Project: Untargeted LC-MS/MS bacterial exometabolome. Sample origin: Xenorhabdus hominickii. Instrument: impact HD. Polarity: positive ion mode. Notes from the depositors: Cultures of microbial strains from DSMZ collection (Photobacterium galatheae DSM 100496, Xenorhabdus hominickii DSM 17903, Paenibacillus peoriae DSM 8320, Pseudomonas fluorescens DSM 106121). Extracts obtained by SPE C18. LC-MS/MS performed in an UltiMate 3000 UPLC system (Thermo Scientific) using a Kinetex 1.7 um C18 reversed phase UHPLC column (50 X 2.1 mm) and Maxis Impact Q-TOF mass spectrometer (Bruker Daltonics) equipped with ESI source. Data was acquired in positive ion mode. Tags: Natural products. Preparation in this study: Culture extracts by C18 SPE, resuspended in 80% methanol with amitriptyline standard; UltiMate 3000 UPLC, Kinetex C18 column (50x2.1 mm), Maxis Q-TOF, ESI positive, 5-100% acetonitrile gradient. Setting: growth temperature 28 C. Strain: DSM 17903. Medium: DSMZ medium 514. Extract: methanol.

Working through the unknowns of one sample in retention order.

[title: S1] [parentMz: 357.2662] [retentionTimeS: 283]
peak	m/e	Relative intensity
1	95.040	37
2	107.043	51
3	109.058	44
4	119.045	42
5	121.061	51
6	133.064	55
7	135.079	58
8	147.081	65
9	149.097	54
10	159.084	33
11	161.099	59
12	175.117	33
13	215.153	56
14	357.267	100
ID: Low-mass fragments fit 149.097 C10H13O+.

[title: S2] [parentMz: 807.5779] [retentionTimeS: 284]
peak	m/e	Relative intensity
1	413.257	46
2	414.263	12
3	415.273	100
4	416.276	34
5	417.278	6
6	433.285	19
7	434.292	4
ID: Tentative composition C48H80NaO8+. This scan alone may not settle the call.

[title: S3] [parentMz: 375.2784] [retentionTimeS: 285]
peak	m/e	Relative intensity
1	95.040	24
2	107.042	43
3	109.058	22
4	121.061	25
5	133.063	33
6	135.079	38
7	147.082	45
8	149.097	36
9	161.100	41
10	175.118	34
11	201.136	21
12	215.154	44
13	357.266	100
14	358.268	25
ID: Precursor loses H2O to 357.266. Formula candidates: C18H39N4O2S+ 0.29.

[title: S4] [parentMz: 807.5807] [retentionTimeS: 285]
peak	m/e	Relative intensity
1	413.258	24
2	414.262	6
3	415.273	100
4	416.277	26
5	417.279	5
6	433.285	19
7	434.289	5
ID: Tentative composition C48H80NaO8+.

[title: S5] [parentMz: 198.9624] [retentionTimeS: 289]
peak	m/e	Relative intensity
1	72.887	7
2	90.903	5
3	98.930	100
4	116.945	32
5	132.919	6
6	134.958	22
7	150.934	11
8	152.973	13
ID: Reads as inorganic or metal-containing ion.

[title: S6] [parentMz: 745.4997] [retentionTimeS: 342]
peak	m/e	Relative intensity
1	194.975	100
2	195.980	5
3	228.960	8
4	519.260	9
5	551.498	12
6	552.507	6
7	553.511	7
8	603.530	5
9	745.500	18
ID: Tentative composition C38H75NaO10P+. The call may need more than this one scan.

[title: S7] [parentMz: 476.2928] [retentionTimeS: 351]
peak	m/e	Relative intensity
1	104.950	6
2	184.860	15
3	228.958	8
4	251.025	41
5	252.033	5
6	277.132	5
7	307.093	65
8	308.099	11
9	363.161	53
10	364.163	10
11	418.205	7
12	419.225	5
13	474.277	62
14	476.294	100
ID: Formula candidates: C29H38N3O3+ 0.12.

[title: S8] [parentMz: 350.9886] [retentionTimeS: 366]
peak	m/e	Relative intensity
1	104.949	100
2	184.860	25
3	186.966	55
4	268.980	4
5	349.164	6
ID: Reads as inorganic or metal-containing ion.
